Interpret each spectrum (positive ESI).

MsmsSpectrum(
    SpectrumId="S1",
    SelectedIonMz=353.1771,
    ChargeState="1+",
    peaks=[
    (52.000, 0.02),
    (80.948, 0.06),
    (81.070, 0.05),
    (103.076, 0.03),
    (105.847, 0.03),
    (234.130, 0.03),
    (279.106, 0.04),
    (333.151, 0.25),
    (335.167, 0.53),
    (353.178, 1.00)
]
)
Losses from the precursor: H2O to 335.167. Low-mass fragments fit 103.076 C5H11O2+, 81.070 C6H9+. Formula candidates: C19H29O4S+ 0.27. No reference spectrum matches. Retention 6.4 min.

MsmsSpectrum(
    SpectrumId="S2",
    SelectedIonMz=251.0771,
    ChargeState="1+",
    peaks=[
    (70.065, 0.03),
    (72.081, 0.04),
    (84.960, 0.11),
    (86.096, 0.04),
    (94.962, 0.03),
    (97.029, 0.03),
    (137.046, 1.00, "C5H5N4O+"),
    (200.918, 0.05),
    (210.950, 0.06),
    (218.930, 0.05),
    (227.956, 0.03),
    (228.914, 0.07),
    (229.129, 0.03),
    (232.928, 0.10)
]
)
The ion is C10H11N4O4+. Retention 0.5 min.
Chance of each structure: 0.30 Inosine, O=c1nc[nH]c2c1ncn2C1OC(CO)C(O)C1O as [M+H-H2O]+; 0.08 3-hydroxy-5-(6-oxo-1H-purin-9-yl)oxolane-2-carbaldehyde, O=CC1OC(n2cnc3c(O)ncnc32)CC1O as [M+H]+ (in silico); 0.07 O=c1[nH]cnc2c1ncn2C1OC(CO)=CC1O as [M+H]+; 0.03 O=c1[nH]cnc2c1ncn2C1OC(CO)C2OC21 as [M+H]+; 0.52 none of these

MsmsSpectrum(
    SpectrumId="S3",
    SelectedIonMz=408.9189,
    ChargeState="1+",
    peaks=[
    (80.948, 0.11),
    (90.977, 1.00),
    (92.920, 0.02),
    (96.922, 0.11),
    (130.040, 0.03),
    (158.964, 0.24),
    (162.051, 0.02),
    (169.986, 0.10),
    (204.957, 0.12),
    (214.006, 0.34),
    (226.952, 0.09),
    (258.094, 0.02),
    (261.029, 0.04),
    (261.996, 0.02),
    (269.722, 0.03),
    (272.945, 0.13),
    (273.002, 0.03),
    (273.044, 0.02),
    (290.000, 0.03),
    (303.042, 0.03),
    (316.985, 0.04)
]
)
Reads as inorganic or metal-containing ion. Retention 0.3 min.

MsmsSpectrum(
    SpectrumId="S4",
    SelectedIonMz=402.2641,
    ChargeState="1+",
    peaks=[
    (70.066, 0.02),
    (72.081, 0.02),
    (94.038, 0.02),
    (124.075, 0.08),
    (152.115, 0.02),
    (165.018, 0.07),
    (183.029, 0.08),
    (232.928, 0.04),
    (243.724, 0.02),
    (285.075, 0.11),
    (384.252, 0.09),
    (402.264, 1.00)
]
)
Low-mass fragments fit 72.081 C4H10N+, 70.066 C4H8N+. Commonly read as 70.066 (proline immonium), though other structures fit. No confident formula. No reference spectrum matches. Retention 3.2 min.

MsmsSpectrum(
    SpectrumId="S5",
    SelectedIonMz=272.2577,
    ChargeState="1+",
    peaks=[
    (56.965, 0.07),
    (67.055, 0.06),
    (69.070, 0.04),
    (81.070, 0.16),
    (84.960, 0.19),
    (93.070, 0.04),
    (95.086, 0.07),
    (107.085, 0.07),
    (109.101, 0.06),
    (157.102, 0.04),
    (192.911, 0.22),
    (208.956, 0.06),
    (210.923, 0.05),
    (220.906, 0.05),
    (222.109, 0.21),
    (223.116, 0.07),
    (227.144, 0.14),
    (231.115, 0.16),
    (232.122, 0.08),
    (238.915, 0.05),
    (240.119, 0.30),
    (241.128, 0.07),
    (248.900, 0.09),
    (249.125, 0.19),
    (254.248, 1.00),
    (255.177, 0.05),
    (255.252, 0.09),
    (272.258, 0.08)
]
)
The ion is C16H34NO2+. Some main peaks are unassigned, so the spectrum may be mixed. Retention 3.8 min.

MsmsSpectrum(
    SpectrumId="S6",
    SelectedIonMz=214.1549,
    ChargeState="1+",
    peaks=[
    (56.050, 0.06, "C3H6N+"),
    (62.007, 0.02),
    (67.055, 0.04, "C5H7+"),
    (69.070, 0.04),
    (84.960, 0.17),
    (88.076, 0.11, "C4H10NO+"),
    (102.970, 0.04),
    (109.101, 0.18, "C8H13+"),
    (115.903, 0.03),
    (137.096, 0.04, "C9H13O+"),
    (149.940, 0.06),
    (154.123, 1.00, "C9H16NO+"),
    (155.126, 0.04),
    (158.928, 0.05),
    (171.149, 0.30, "C9H19N2O+"),
    (172.977, 0.04),
    (176.939, 0.13),
    (194.950, 0.04),
    (204.934, 0.06)
]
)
Tentative composition C10H20N3O2+. Retention 1.7 min.
Chance of each structure for C10H19N3O2 [M+H]+: 0.12 2-[1-(aminomethyl)cyclohexyl]-N-carbamoylacetamide, NCC1(CC(=O)NC(N)=O)CCCCC1; 0.07 6-[(4S,5R)-5-methyl-2-oxoimidazolidin-4-yl]hexanamide, CC1NC(=O)NC1CCCCCC(N)=O; 0.81 none of these

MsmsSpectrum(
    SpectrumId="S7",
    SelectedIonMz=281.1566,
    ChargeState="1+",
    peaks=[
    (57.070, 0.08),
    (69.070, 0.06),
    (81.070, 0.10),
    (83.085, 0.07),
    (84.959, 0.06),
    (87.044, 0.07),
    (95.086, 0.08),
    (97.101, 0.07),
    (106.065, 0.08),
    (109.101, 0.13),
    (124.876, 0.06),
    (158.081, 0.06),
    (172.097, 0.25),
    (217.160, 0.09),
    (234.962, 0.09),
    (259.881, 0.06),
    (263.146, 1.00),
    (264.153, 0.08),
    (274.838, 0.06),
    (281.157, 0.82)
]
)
Losses from the precursor: H2O to 263.146. Formula candidates: C16H25O2S+ 0.51. The first would be C16H24O2S as [M+H]+. Assuming C16H25O2S+: fragment formulas: 263.146 C16H23OS+, 217.160 C15H21O+, 109.101 C8H13+, 97.101 C7H13+, 95.086 C7H11+, 87.044 C4H7O2+, 83.085 C6H11+, 81.070 C6H9+, 69.070 C5H9+, 57.070 C4H9+. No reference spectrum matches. Retention 5.3 min.

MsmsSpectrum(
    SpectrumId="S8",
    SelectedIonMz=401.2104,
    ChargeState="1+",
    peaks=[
    (67.054, 0.04),
    (69.070, 0.03),
    (70.029, 0.04, "C3H4NO+"),
    (71.086, 0.06, "C5H11+"),
    (76.022, 0.06, "C2H6NS+"),
    (81.070, 0.14, "C6H9+"),
    (93.070, 0.05, "C7H9+"),
    (95.085, 0.16, "C7H11+"),
    (99.026, 0.05, "C5H7S+"),
    (116.016, 0.06, "C4H6NOS+"),
    (139.021, 0.07, "C7H7OS+"),
    (145.061, 0.13, "C5H9N2O3+"),
    (154.031, 0.04),
    (155.143, 0.16, "C10H19O+"),
    (162.022, 0.18, "C5H8NO3S+"),
    (179.049, 0.16),
    (197.789, 0.04),
    (222.185, 1.00, "C14H24NO+"),
    (223.168, 0.04),
    (239.146, 0.05, "C14H23OS+"),
    (246.184, 0.04, "C16H24NO+"),
    (262.180, 0.07, "C16H24NO2+"),
    (280.172, 0.53, "C16H26NOS+"),
    (308.167, 0.99, "C17H26NO2S+"),
    (309.173, 0.04),
    (343.840, 0.04),
    (382.125, 0.04),
    (383.209, 0.04)
]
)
Likely formula C19H32N2O5S ([M+H]+, ion C19H33N2O5S+). Class: Carboxylic acids and derivatives. Retention 4.8 min.

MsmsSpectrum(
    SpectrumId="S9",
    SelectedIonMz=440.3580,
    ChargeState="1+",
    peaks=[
    (57.070, 0.19, "C4H9+"),
    (71.086, 0.24, "C5H11+"),
    (73.065, 0.03),
    (85.101, 0.26, "C6H13+"),
    (87.044, 0.04),
    (89.060, 1.00, "C4H9O2+"),
    (90.977, 0.11),
    (99.117, 0.03),
    (130.050, 0.04),
    (133.086, 0.47, "C6H13O3+"),
    (177.112, 0.14, "C8H17O4+"),
    (195.123, 0.02),
    (229.217, 0.08, "C14H29O2+"),
    (273.241, 0.03),
    (283.174, 0.10, "C12H27O7+"),
    (423.330, 0.15, "C22H47O7+")
]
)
[M+NH4]+ of C22H46O7; a weak lead is CCCCCCCCCCOCCOCCOCCOCCOCCOCCO or something close to it. Class: Organooxygen compounds. Retention 6.3 min.
Chance of each structure for C22H46O7 [M+NH4]+: 0.64 CCCCCCCCCCOCCOCCOCCOCCOCCOCCO; 0.06 CC(C)CCCCCCCOCCOCCOCCOCCOCCOCCO; 0.30 none of these

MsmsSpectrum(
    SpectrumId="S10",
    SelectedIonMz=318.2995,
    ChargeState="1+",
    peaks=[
    (55.018, 0.06, "C3H3O+"),
    (69.070, 0.10, "C5H9+"),
    (74.061, 0.06, "C3H8NO+"),
    (81.070, 0.08, "C6H9+"),
    (83.086, 0.08, "C6H11+"),
    (88.076, 0.09, "C4H10NO+"),
    (91.054, 0.06, "C7H7+"),
    (95.085, 0.07, "C7H11+"),
    (107.086, 0.07, "C8H11+"),
    (109.101, 0.09, "C8H13+"),
    (113.060, 0.44, "C6H9O2+"),
    (123.117, 0.09, "C9H15+"),
    (270.279, 0.38, "C17H36NO+"),
    (271.206, 0.07),
    (314.134, 0.06),
    (318.300, 1.00, "C18H40NO3+ (precursor)")
]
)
The ion is C18H40NO3+. A better scan would help confirm this. Retention 5.7 min.

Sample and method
Sample origin: Mus musculus
Mass spectrometer: Q Exactive
Preparation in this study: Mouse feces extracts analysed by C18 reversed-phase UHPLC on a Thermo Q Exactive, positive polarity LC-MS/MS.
This injection: medium: high-fat diet; material: feces; genotype: wild type
Study: SEED - Fpr1
Keywords: Type 2 Diabetes, High Fat Diet, Metabolomics, Fpr1
